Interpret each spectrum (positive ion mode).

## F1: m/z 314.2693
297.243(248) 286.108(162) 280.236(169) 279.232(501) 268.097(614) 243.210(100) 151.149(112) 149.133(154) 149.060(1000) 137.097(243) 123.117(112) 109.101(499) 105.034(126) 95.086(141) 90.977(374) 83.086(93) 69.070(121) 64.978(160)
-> Likely formula C18H32O3 ([M+NH4]+, ion C18H36NO3+). Observed at 5.4 min.

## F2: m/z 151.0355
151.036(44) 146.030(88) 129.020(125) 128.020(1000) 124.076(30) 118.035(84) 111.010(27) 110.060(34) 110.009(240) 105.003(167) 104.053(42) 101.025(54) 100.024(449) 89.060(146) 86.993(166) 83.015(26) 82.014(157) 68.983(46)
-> Probably not a sample metabolite as such: magnesium adduct ion, MgC5H7N2O2+. Estimated probability 0.79. Observed at 5.4 min.

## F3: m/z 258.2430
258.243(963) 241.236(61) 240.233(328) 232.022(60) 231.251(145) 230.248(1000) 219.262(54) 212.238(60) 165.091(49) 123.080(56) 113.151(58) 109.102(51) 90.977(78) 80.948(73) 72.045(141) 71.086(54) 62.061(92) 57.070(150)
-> Likely formula C15H31NO2 ([M+H]+, ion C15H32NO2+). Estimated probability 0.89. Observed at 5.4 min.
Annotated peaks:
  57.070: C4H9+
  62.061: C2H8NO+
  71.086: C5H11+
  72.045: C3H6NO+
  109.102: C8H13+
  123.080: C8H11O+
  212.238: C14H30N+
  230.248: C14H32NO+
  240.233: C15H30NO+
  258.243: C15H32NO2+ precursor
Structure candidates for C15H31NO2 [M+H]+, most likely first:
  CCCCCCCCCCCCN(C=O)CCO (in silico): 0.20
  other: 0.80

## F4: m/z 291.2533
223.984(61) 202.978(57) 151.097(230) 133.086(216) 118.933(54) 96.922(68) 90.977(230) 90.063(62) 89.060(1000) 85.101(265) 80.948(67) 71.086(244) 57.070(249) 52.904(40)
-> Likely 2-[2-(2-decoxyethoxy)ethoxy]ethanol, CCCCCCCCCCOCCOCCOCCO or a close isomer (C16H34O4, [M+H]+). Likely class: Organooxygen compounds. Estimated probability 0.74. Observed at 5.4 min.
Annotated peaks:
  57.070: C4H9+
  71.086: C5H11+
  85.101: C6H13+
  151.097: C6H15O4+
Structure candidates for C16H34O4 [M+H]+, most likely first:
  2-[2-(2-decoxyethoxy)ethoxy]ethanol, CCCCCCCCCCOCCOCCOCCO: 0.74
  other: 0.26

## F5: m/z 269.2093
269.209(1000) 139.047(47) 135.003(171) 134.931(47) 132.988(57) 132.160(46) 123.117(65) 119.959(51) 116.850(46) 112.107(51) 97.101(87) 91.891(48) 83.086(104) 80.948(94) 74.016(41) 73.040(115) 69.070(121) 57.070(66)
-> Ion formula C14H30NaO3+; adduct and structure open. Another ion of the same compound would help confirm this. Observed at 5.4 min.

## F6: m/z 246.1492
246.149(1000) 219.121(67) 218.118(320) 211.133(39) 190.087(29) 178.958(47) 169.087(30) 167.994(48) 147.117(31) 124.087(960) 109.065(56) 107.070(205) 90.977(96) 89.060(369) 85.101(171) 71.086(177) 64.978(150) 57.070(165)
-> Tentative composition C15H20NO2+. Another ion of the same compound would help confirm this. Observed at 5.4 min.

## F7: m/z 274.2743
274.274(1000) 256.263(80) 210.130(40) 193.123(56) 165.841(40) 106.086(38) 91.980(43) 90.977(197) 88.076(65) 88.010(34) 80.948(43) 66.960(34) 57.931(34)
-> Ion formula C16H36NO2+; adduct and structure open. Observed at 5.5 min.

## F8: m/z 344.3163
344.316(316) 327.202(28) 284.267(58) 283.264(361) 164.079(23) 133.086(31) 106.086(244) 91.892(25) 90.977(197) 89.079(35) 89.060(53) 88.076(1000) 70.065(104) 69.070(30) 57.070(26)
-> Tentatively N,N-bis(2-hydroxyethyl)hexadecanamide, CCCCCCCCCCCCCCCC(=O)N(CCO)CCO or a related isomer (C20H41NO3, [M+H]+). Likely class: Fatty Acyls. Estimated probability 0.64. Observed at 5.5 min.
Annotated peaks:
  70.065: C4H8N+
  88.076: C4H10NO+
  106.086: C4H12NO2+
  283.264: C18H35O2+
  344.316: C20H42NO3+ precursor
Structure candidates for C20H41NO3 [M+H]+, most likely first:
  N,N-bis(2-hydroxyethyl)hexadecanamide, CCCCCCCCCCCCCCCC(=O)N(CCO)CCO: 0.64
  2-(2-hydroxyethylamino)ethyl hexadecanoate, CCCCCCCCCCCCCCCC(=O)OCCNCCO (in silico): 0.04
  other: 0.32

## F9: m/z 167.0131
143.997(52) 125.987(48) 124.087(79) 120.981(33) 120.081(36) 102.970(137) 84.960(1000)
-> Likely inorganic or metal-containing ion. Estimated probability 0.80. Observed at 5.5 min.

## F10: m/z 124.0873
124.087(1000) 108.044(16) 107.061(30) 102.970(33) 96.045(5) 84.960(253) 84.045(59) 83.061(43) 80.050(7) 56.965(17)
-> Tentative composition C6H10N3+. This spectrum alone may not be enough to confirm it. Observed at 5.5 min.

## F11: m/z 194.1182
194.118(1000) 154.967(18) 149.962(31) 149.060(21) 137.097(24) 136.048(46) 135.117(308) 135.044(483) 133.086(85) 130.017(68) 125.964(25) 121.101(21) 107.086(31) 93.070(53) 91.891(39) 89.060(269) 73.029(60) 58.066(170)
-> Tentative composition C11H16NO2+. Estimated probability 0.80. Observed at 5.6 min.
Annotated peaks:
  58.066: C3H8N+
  73.029: C3H5O2+
  93.070: C7H9+
  107.086: C8H11+
  121.101: C9H13+
  135.044: C8H7O2+
  135.117: C10H15+
  137.097: C9H13O+
  149.060: C9H9O2+
  194.118: C11H16NO2+ precursor
Structure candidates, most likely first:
  (3-carboxyphenyl)methyl-trimethylazanium, C[N+](C)(C)Cc1cccc(C(=O)O)c1 as [M]+: 0.30
  (4-carboxyphenyl)methyl-trimethylazanium, C[N+](C)(C)Cc1ccc(C(=O)O)cc1 as [M]+: 0.17
  1,3-Benzodioxolylbutanamine, CCC(N)Cc1ccc2c(c1)OCO2 as [M+H]+: 0.07
  other: 0.46

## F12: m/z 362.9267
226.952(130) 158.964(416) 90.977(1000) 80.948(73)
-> Probably not a sample metabolite as such: salt cluster ion, C5H5O10Na6+. Estimated probability 0.94. Observed at 5.6 min.

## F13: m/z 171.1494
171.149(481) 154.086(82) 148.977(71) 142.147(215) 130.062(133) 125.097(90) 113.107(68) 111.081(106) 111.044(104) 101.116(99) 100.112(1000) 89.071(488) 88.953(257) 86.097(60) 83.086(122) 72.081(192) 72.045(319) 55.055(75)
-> Likely formula C9H18N2O ([M+H]+, ion C9H19N2O+). Estimated probability 0.90. Observed at 5.6 min.
Annotated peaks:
  55.055: C4H7+
  72.045: C3H6NO+
  72.081: C4H10N+
  83.086: C6H11+
  86.097: C5H12N+
  89.071: C3H9N2O+
  100.112: C6H14N+
  111.081: C7H11O+
  113.107: C6H13N2+
  125.097: C8H13O+
  171.149: C9H19N2O+ precursor
Structure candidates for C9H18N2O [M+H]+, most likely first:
  3-amino-N-cyclohexylpropanamide, NCCC(=O)NC1CCCCC1: 0.04
  1-Cyclohexyl-3-ethylurea, CCNC(=O)NC1CCCCC1: 0.04
  2-amino-N-cyclohexylpropanamide, CC(N)C(=O)NC1CCCCC1: 0.03
  other: 0.89

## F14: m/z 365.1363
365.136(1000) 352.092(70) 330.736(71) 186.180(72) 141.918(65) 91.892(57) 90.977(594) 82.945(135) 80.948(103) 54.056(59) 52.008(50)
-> Tentative composition C20H22NaO5+. This scan alone may not settle the call. Observed at 5.6 min.

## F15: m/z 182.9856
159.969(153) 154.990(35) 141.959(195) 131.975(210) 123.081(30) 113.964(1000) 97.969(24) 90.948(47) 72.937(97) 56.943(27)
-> Likely inorganic or metal-containing ion. Estimated probability 0.80. Observed at 5.6 min.

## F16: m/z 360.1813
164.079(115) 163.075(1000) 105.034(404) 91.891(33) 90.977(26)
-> [M+NH4]+ of C20H22O5; best candidate, uncertain: Di(propylene glycol) dibenzoate, CC(COCC(C)OC(=O)c1ccccc1)OC(=O)c1ccccc1. Likely class: Benzene and substituted derivatives. Estimated probability 0.63. Observed at 5.6 min.
Annotated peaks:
  105.034: C7H5O+
  163.075: C10H11O2+
Structure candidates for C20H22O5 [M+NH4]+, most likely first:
  Di(propylene glycol) dibenzoate, CC(COCC(C)OC(=O)c1ccccc1)OC(=O)c1ccccc1: 0.63
  2-(2-benzoyloxypropoxy)propyl benzoate, CC(COC(=O)c1ccccc1)OCC(C)OC(=O)c1ccccc1: 0.14
  2-(1-benzoyloxypropan-2-yloxy)propyl benzoate, CC(COC(=O)c1ccccc1)OC(C)COC(=O)c1ccccc1: 0.06
  3-(3-benzoyloxypropoxy)propyl benzoate, O=C(OCCCOCCCOC(=O)c1ccccc1)c1ccccc1: 0.04
  other: 0.13

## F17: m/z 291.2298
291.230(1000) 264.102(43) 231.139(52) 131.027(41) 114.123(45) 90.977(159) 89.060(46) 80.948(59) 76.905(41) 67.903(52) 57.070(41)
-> Ion formula C17H32NaO2+; adduct and structure open. Another ion of the same compound would help confirm this. Observed at 5.7 min.

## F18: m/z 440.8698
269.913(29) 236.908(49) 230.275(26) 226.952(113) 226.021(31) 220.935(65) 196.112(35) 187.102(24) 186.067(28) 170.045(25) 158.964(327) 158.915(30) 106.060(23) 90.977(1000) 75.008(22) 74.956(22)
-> Likely inorganic or metal-containing ion. Estimated probability 0.80. Observed at 5.7 min.

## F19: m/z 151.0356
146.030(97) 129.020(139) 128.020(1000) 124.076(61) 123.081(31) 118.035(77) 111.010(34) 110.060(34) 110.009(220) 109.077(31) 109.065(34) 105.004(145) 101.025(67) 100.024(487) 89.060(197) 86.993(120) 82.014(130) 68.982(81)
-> Probably not a sample metabolite as such: magnesium adduct ion, MgC5H7N2O2+. Estimated probability 0.79. Observed at 5.7 min.

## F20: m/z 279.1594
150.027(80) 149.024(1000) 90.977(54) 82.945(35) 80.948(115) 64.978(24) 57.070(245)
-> Tentative formulas, best first: C16H23O4+ 0.64. If right, neutral C16H22O4, [M+H]+. Under C16H23O4+: fragments: 149.024 C8H5O3+, 57.070 C4H9+. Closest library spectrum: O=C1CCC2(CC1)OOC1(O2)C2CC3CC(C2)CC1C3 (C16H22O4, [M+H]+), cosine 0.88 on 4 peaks; too weak to name it. Observed at 5.8 min.

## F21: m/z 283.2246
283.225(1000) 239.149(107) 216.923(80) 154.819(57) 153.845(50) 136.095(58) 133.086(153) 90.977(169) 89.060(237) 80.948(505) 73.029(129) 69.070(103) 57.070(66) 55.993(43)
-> Tentative composition C15H32NaO3+. Another ion of the same compound would help confirm this. Observed at 5.8 min.

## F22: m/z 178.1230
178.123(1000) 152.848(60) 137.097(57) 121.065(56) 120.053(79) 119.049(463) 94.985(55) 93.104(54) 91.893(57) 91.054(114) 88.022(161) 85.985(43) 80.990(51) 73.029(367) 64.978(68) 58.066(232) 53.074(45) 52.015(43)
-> Ion formula C11H16NO+; adduct and structure open. Observed at 5.8 min.

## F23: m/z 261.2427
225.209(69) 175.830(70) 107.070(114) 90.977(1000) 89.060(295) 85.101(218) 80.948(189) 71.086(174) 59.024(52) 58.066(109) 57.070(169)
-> Tentative composition C15H33O3+. Some main peaks are unassigned, so the spectrum may be mixed. Observed at 5.8 min.

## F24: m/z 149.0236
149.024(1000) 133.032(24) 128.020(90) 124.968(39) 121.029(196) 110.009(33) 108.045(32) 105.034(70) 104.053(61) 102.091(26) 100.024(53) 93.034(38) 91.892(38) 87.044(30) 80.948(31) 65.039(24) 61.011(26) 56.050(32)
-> Ion formula C8H5O3+; adduct and structure open. May be an in-source fragment. Observed at 5.8 min.

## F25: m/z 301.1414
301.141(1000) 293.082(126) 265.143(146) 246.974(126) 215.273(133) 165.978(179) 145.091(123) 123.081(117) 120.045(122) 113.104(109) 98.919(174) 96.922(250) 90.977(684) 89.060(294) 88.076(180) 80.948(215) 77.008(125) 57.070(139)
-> Tentative composition C16H22NaO4+. Some main peaks are unassigned, so the spectrum may be mixed. Observed at 5.8 min.

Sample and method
Instrument: Q Exactive
Study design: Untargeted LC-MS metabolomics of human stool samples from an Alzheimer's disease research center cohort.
Run type: pooled QC
Dataset: U19 Stanford ADRC Samples
Keywords: metabolomics, stool samples
MassIVE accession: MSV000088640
